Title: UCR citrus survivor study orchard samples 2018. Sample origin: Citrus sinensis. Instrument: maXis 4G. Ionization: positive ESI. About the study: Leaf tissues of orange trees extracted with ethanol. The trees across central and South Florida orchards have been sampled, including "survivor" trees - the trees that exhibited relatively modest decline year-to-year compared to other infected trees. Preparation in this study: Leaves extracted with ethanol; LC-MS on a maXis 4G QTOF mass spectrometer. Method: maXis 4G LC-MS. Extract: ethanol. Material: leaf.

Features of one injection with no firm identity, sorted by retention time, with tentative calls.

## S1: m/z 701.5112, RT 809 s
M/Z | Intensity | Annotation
79.051 | 7.1 | 
97.101 | 11.1 | C7H13+
123.042 | 11.5 | 
123.079 | 6.6 | 
124.117 | 6.6 | 
163.147 | 16.6 | C12H19+
181.081 | 7.9 | 
331.265 | 6.9 | 
337.269 | 8.1 | 
355.071 | 9.2 | 
361.175 | 7.1 | 
384.174 | 7.8 | 
425.167 | 8.1 | 
445.121 | 6.6 | 
573.492 | 28.5 | 
574.492 | 13.4 | 
575.502 | 100.0 | C37H67O4+
576.505 | 42.1 | 
577.511 | 20.0 | 
642.541 | 6.3 | 
645.364 | 15.4 | 
697.325 | 7.2 | 
698.508 | 6.3 | 
698.647 | 7.3 | 
699.372 | 6.3 | 
699.500 | 6.2 | 
699.541 | 10.7 | 
699.597 | 9.2 | 
Which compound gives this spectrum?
[M+H]+ of C39H73O8P; probably 1-palmitoyl-2-linoleoyl-glycero-3-phosphoethanol, CCCCCC=CCC=CCCCCCCCC(=O)OC(COC(=O)CCCCCCCCCCCCCCC)COP(=O)(O)OCC or a near isomer. Class: Glycerophospholipids.
Possible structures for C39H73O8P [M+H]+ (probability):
1-palmitoyl-2-linoleoyl-glycero-3-phosphoethanol, CCCCCC=CCC=CCCCCCCCC(=O)OC(COC(=O)CCCCCCCCCCCCCCC)COP(=O)(O)OCC (15%)
CCCCCCCC=CCCCCCCCC(=O)OCC(COP(=O)(O)OCC)OC(=O)CCCCCCCC=CCCCCCCC (10%)
CCCCCC=CCCCCCCCC(=O)OCC(COP(=O)(O)OCC)OC(=O)CCCCCCCC=CCCCCCCCCC (9%)
CCCC=CCCCCCCCC(=O)OCC(COP(=O)(O)OCC)OC(=O)CCCCCCCCCC=CCCCCCCCCC (3%)
CCCCCCC=CCC=CCCCCCCCCCC(=O)OC(COC(=O)CCCCCCCCCCCC)COP(=O)(O)OCC (3%)
other (60%)

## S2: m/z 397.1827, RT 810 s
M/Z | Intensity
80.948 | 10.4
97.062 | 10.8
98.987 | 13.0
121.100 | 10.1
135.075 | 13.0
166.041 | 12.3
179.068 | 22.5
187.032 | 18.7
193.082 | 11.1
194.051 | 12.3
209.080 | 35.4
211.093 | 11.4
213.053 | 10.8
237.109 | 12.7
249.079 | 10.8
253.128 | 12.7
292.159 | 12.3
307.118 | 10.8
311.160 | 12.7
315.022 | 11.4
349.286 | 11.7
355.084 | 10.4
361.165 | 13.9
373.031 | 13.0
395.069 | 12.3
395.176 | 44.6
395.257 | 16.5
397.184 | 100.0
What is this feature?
Best ion formula, uncertain: C18H30NaO8+. A better scan would help confirm this.

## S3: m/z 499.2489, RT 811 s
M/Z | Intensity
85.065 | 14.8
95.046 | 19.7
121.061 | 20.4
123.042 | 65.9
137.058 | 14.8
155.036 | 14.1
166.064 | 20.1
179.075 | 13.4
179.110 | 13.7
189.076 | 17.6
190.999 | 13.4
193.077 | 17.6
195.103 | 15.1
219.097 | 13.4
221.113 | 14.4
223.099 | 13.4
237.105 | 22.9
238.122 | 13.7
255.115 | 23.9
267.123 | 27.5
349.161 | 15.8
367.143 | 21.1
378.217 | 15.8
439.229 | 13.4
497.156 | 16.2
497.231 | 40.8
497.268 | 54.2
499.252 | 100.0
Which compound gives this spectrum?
Low-mass fragments fit 85.065 C5H9O+.

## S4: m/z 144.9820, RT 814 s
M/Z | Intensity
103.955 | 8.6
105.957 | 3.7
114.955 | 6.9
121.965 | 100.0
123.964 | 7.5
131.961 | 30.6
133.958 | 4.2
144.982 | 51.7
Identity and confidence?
Reads as inorganic or metal-containing ion.

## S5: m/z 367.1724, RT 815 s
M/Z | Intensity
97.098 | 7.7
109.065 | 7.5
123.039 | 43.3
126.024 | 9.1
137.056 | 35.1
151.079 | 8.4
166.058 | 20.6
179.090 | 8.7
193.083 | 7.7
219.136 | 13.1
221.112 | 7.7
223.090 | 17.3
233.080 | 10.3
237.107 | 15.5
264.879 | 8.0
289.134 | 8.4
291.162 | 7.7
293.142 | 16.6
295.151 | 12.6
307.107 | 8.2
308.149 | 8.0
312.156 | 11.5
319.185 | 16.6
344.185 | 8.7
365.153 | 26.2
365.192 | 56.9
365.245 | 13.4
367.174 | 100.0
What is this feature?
Best ion formula, uncertain: C17H28NaO7+. The call may need more than this one scan.

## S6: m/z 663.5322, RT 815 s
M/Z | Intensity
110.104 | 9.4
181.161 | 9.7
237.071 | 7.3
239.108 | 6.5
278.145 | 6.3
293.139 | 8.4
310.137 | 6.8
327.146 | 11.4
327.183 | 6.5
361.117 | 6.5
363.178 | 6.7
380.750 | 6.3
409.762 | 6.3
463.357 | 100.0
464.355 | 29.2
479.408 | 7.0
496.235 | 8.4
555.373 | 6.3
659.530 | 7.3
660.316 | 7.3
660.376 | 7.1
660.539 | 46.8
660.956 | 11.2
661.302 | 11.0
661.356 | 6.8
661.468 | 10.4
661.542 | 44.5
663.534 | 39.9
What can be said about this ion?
Best ion formula, uncertain: C42H72NaO4+. A better scan would help confirm this. Much of the strong signal is not assigned to this ion.

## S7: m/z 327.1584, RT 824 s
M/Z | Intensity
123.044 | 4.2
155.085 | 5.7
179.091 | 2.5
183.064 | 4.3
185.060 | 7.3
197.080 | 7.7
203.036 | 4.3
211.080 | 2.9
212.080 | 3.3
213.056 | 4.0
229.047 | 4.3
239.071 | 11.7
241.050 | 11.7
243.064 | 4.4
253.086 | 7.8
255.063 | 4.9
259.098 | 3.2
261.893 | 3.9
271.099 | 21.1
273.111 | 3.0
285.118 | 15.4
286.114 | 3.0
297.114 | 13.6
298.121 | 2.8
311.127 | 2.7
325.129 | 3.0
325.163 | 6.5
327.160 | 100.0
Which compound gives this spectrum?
Ion formula C20H23O4+; adduct and structure open. A better scan would help confirm this.

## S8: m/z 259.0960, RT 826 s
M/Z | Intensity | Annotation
135.044 | 1.3 | C8H7O2+
145.068 | 1.5 | 
160.052 | 1.4 | 
161.063 | 1.8 | 
175.038 | 1.2 | C10H7O3+
177.055 | 2.2 | C10H9O3+
185.094 | 1.1 | 
189.057 | 5.4 | 
201.055 | 6.3 | C12H9O3+
202.026 | 2.1 | C11H6O4+•
202.056 | 1.3 | 
205.050 | 6.7 | 
213.052 | 3.3 | 
215.070 | 1.5 | C13H11O3+
216.075 | 1.7 | 
217.050 | 7.2 | 
227.068 | 5.2 | 
228.078 | 1.6 | 
229.018 | 1.4 | 
229.049 | 18.3 | C13H9O4+
229.087 | 1.5 | C14H13O3+
230.055 | 3.4 | 
231.063 | 1.3 | 
231.099 | 1.8 | 
241.087 | 2.0 | 
243.064 | 7.7 | C14H11O4+
244.073 | 4.9 | C14H12O4+•
259.096 | 100.0 | C15H15O4+ (precursor)
Identity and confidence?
Ion formula C15H15O4+; adduct and structure open. A better scan would help confirm this.
Possible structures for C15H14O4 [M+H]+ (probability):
5-Methoxyseselin, COc1cc2c(c3oc(=O)ccc13)C=CC(C)(C)O2 (9%)
Alloxanthoxyletin, COc1cc2oc(=O)ccc2c2c1C=CC(C)(C)O2 (5%)
other (86%)

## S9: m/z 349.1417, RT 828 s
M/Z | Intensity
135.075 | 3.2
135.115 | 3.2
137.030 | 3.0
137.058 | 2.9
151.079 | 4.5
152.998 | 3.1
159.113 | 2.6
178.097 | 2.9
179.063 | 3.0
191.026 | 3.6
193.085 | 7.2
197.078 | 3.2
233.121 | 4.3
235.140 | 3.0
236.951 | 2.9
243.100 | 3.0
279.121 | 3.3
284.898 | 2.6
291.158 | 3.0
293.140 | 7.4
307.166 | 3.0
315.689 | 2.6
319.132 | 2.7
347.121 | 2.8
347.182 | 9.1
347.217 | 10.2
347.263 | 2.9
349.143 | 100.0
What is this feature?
Low-mass fragments fit 159.113 C7H15N2O2+.

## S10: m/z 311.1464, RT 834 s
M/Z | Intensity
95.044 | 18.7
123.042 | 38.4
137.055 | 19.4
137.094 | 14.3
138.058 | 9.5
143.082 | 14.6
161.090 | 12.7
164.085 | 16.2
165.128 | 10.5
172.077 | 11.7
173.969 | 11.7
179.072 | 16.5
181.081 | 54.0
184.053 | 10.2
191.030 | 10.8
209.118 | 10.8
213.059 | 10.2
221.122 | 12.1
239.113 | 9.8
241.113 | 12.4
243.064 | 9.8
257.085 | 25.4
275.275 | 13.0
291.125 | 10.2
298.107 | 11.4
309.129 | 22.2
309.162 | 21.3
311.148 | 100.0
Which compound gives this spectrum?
Best ion formula, uncertain: C14H24NaO6+. A better scan would help confirm this.

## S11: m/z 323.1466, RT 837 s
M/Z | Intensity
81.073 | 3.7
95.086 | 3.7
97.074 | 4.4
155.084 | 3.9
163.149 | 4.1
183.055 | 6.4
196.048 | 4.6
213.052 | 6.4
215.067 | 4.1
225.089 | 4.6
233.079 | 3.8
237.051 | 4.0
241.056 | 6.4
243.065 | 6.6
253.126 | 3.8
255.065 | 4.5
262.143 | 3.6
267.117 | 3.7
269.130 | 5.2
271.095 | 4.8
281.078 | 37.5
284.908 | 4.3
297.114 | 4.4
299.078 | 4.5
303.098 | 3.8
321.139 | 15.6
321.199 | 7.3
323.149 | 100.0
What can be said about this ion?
Low-mass fragments fit 95.086 C7H11+.

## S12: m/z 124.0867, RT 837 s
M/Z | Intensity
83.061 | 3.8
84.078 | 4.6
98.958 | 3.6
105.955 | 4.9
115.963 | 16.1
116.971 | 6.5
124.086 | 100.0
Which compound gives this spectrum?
Best ion formula, uncertain: C6H10N3+. A better scan would help confirm this.

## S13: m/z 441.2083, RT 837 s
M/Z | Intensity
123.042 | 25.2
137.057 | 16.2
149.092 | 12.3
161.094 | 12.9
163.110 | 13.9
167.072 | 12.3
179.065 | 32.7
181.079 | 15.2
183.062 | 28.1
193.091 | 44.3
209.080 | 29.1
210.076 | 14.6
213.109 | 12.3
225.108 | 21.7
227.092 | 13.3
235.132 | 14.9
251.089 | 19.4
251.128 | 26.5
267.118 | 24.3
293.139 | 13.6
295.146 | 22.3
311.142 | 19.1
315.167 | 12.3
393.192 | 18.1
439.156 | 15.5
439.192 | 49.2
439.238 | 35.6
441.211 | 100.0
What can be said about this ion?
Low-mass fragments fit 149.092 C5H13N2O3+.

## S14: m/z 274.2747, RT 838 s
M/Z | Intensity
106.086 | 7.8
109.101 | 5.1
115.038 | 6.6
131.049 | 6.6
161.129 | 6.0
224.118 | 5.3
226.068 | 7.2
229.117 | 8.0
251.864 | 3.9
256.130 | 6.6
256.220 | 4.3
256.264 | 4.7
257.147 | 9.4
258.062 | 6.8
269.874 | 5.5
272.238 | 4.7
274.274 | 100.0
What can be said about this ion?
Ion formula C16H36NO2+; adduct and structure open. A better scan would help confirm this.

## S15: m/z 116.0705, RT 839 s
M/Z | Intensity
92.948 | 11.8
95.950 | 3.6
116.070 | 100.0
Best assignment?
Ion formula C5H10NO2+; adduct and structure open. A better scan would help confirm this.

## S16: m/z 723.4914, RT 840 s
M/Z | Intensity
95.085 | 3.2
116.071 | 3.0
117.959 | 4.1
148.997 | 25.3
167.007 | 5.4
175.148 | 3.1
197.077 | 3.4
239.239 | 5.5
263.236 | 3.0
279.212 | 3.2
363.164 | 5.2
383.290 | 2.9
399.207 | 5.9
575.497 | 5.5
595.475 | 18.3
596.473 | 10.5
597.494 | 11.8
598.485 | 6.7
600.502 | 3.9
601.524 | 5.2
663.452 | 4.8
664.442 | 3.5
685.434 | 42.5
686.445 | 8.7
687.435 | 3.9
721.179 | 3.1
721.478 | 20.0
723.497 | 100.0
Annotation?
Best ion formula, uncertain: C39H73NaO8P+. A better scan would help confirm this.

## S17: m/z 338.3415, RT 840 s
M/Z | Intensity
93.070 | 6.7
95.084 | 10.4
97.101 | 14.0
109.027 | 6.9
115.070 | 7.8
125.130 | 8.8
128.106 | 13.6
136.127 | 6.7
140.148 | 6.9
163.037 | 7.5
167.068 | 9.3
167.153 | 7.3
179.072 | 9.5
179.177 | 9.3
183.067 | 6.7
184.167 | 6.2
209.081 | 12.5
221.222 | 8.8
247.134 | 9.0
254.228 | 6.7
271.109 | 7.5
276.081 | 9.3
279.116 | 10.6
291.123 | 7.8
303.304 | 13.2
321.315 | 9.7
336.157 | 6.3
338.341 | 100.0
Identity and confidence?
Best ion formula, uncertain: C22H44NO+.

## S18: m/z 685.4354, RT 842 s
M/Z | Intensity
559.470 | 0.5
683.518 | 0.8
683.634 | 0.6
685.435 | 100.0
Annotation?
Best ion formula, uncertain: C42H63NaO4P+. Another ion of the same compound would help confirm this.

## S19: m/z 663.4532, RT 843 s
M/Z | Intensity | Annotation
131.084 | 4.3 | 
147.115 | 5.5 | 
181.090 | 4.5 | 
211.092 | 4.2 | 
251.044 | 7.5 | 
277.145 | 4.4 | 
277.180 | 4.6 | 
312.158 | 4.3 | 
323.151 | 6.6 | 
327.078 | 63.2 | C18H16O4P+
328.080 | 14.9 | 
383.143 | 45.3 | 
384.143 | 12.2 | 
385.146 | 4.4 | 
439.204 | 43.9 | C26H32O4P+
440.210 | 18.4 | 
495.265 | 100.0 | C30H40O4P+
496.270 | 47.0 | 
497.273 | 6.2 | 
512.817 | 4.0 | 
551.331 | 23.8 | 
552.334 | 14.0 | C34H49O4P+•
607.392 | 49.8 | C38H56O4P+
608.396 | 15.4 | 
661.281 | 6.0 | 
661.322 | 8.6 | 
661.463 | 6.1 | 
663.456 | 92.9 | C42H64O4P+ (precursor)
What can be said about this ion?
Likely Tris(2,4-di-tert-butylphenyl)phosphate, CC(C)(C)c1ccc(OP(=O)(Oc2ccc(C(C)(C)C)cc2C(C)(C)C)Oc2ccc(C(C)(C)C)cc2C(C)(C)C)c(C(C)(C)C)c1 (C42H63O4P, [M+H]+). Class: Organic phosphoric acids and derivatives.
Possible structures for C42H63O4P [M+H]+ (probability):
Tris(2,4-di-tert-butylphenyl)phosphate, CC(C)(C)c1ccc(OP(=O)(Oc2ccc(C(C)(C)C)cc2C(C)(C)C)Oc2ccc(C(C)(C)C)cc2C(C)(C)C)c(C(C)(C)C)c1 (80%)
other (20%)
